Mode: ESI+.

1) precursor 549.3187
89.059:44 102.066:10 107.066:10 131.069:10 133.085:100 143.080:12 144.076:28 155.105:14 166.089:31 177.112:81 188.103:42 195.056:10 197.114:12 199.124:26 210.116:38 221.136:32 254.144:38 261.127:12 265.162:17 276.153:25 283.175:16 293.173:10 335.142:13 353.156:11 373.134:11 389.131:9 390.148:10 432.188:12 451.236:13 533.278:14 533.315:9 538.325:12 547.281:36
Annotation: Small ions: 144.076 C5H10N3O2+, 102.066 C3H8N3O+, 89.059 C4H9O2+. Commonly read as 89.059 (polyethylene glycol unit), though other structures fit. Retention 203 s.

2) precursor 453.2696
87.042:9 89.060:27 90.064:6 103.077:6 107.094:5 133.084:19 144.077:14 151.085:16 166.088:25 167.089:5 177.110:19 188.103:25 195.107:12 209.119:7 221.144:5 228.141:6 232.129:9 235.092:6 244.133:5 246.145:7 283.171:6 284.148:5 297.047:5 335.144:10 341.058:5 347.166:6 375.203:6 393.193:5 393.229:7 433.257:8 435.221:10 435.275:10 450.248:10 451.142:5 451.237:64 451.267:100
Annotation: Small ions: 144.077 C5H10N3O2+, 89.060 C4H9O2+. Commonly read as 89.060 (polyethylene glycol unit), though other structures fit. Retention 206 s.

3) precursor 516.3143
80.055:7 87.045:7[C4H7O2+] 89.060:65[C4H9O2+] 90.063:7 102.068:8 107.069:6[C4H11O3+] 111.070:4 124.080:10 131.073:3 133.086:100[C6H13O3+] 134.088:10 146.096:7[C10H12N+] 155.100:21 159.100:3 164.101:4 168.105:10 175.098:8 177.112:77[C8H17O4+] 178.116:6 190.117:4 199.127:46 211.168:6[C13H23O2+] 219.125:4 221.138:26[C10H21O5+] 222.140:4 243.151:24 265.166:10[C15H23NO3+•] 311.127:3 353.214:4 397.256:4 415.251:3 479.259:3 505.292:7 513.268:5 513.780:3 514.315:3
Annotation: Tentative composition C26H46NO9+. A better scan would help confirm this. Confidence 0.75. Retention 199 s.

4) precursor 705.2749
133.059:4 181.050:100[C9H9O4+] 182.055:6 199.062:6 258.157:3 283.120:3 307.182:3 308.058:3 309.137:3 325.083:5 327.158:3 331.125:4 335.149:4 343.101:31[C15H19O9+] 344.107:12 345.158:3 347.187:4 351.210:5[C27H27+] 361.157:5[C27H21O+] 365.194:3 375.184:6[C14H31O11+] 376.232:3 377.188:3 379.198:4 381.098:3 381.190:5[C20H29O7+] 407.197:4 408.224:4 436.135:3 471.199:3 486.152:3 613.717:3 615.742:3 665.347:3 702.426:3 703.641:3
Annotation: Tentative composition C35H45O15+. A better scan would help confirm this. Confidence 0.78. Retention 199 s.

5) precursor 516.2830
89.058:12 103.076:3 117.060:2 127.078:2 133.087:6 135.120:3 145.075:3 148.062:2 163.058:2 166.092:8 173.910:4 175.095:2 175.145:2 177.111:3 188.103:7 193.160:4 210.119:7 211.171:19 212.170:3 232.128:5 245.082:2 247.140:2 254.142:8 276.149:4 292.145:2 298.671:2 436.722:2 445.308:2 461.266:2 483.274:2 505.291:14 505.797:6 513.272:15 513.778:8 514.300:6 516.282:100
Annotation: Tentative composition C22H46NO10S+. A better scan would help confirm this. Retention 198 s.

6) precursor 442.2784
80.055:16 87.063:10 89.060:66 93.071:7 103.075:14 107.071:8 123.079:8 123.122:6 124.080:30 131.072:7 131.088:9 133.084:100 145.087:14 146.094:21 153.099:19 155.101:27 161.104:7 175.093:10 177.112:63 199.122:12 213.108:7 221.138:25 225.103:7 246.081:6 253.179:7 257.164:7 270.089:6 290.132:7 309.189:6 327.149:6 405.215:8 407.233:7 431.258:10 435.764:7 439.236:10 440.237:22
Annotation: Tentative composition C23H40NO7+. A better scan would help confirm this. Retention 206 s.

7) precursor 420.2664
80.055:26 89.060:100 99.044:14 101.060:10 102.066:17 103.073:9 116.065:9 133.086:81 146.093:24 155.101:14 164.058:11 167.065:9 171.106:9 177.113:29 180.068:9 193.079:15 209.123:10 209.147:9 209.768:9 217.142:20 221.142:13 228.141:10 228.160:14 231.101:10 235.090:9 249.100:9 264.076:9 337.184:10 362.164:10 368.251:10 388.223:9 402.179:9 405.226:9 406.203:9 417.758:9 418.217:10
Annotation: Small ions: 133.086 C6H13O3+, 102.066 C3H8N3O+, 101.060 C5H9O2+, 99.044 C5H7O2+, 89.060 C4H9O2+. Commonly read as 133.086 (polyethylene glycol unit), 89.060 (polyethylene glycol unit), though other structures fit. Retention 203 s.

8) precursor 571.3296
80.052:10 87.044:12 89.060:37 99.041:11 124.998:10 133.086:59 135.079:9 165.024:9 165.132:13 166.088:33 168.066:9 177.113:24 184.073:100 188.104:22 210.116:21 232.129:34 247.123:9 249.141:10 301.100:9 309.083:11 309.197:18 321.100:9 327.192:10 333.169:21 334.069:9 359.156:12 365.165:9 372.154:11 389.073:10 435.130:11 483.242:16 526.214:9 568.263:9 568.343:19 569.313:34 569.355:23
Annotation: Small ions: 168.066 C8H10NO3+, 133.086 C6H13O3+, 89.060 C4H9O2+, 87.044 C4H7O2+. Commonly read as 133.086 (polyethylene glycol unit), 89.060 (polyethylene glycol unit), though other structures fit. Retention 206 s.

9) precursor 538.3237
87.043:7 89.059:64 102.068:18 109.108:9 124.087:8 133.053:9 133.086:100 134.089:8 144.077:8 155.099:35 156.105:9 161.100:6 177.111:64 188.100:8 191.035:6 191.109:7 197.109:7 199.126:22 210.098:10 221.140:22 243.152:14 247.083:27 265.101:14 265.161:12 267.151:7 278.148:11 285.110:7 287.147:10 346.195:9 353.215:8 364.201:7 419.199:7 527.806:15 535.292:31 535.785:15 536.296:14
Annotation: Small ions: 133.086 C6H13O3+, 124.087 C6H10N3+, 89.059 C4H9O2+. Commonly read as 133.086 (polyethylene glycol unit), 89.059 (polyethylene glycol unit), though other structures fit. Retention 201 s.

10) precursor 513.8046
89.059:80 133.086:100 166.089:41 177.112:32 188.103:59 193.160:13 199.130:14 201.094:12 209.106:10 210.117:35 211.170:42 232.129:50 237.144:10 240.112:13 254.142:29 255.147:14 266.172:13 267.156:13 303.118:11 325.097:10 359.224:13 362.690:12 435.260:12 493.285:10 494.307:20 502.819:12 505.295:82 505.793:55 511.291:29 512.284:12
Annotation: Small ions: 133.086 C6H13O3+, 89.059 C4H9O2+. Commonly read as 133.086 (polyethylene glycol unit), 89.059 (polyethylene glycol unit), though other structures fit. Retention 197 s.

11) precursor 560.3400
80.055:11 87.043:20[C4H7O2+] 89.060:64[C4H9O2+] 102.068:14 111.070:6 113.057:5 117.093:7 124.082:10 131.072:12 133.086:100[C6H13O3+] 134.092:5 142.091:6 146.089:9 155.098:18 161.116:6[C8H17O3+] 166.088:6 168.109:7 175.098:8 177.112:78[C8H17O4+] 178.117:5 188.101:5 195.076:5 199.124:25 221.139:58 243.155:13 254.142:5 265.164:9[C12H25O6+] 266.165:5 276.153:8 327.203:5 549.316:11 549.838:7 550.324:7 557.297:19 557.823:12 558.309:5
Annotation: Tentative composition C28H50NO10+. A better scan would help confirm this. Confidence 0.77. Retention 204 s.

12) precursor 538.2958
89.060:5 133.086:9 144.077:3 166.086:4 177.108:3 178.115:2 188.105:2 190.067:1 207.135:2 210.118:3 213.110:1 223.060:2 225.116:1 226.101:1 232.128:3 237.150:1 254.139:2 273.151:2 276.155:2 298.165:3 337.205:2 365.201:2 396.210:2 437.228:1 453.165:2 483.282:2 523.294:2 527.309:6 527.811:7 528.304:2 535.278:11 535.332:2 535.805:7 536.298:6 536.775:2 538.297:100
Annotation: Tentative composition C26H45NNaO9+. This ion alone may not settle the call. Retention 200 s.

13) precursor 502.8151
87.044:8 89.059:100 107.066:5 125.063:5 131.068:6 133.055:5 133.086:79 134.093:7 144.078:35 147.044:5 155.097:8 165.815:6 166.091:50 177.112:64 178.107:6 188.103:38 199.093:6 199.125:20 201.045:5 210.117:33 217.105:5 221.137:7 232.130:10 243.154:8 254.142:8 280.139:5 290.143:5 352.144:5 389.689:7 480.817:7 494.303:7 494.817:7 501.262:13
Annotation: Small ions: 133.086 C6H13O3+, 87.044 C4H7O2+. Commonly read as 133.086 (polyethylene glycol unit), though other structures fit. Retention 197 s.

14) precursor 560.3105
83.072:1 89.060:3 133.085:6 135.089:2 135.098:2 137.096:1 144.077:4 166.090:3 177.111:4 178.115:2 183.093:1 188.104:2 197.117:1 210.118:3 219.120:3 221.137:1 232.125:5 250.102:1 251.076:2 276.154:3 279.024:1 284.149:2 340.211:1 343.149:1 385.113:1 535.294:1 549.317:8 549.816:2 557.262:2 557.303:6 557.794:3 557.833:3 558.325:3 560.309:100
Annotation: Small ions: 137.096 C9H13O+, 89.060 C4H9O2+. Commonly read as 89.060 (polyethylene glycol unit), though other structures fit. Retention 202 s.

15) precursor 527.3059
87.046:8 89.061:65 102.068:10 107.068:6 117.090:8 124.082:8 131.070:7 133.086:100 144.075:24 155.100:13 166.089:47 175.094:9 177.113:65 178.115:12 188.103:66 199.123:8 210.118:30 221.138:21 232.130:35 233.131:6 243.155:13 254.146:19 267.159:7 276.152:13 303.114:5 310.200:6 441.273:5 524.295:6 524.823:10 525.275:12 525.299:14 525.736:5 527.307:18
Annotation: Tentative composition C24H47O12+. A better scan would help confirm this. Retention 200 s.

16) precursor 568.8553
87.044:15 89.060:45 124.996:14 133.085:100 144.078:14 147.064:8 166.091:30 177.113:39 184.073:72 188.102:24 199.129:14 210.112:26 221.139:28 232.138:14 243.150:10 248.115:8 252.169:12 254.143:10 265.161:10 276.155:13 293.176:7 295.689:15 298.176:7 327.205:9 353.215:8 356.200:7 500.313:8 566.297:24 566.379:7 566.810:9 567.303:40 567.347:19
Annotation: Small ions: 89.060 C4H9O2+, 87.044 C4H7O2+. Commonly read as 89.060 (polyethylene glycol unit), though other structures fit. Retention 205 s.
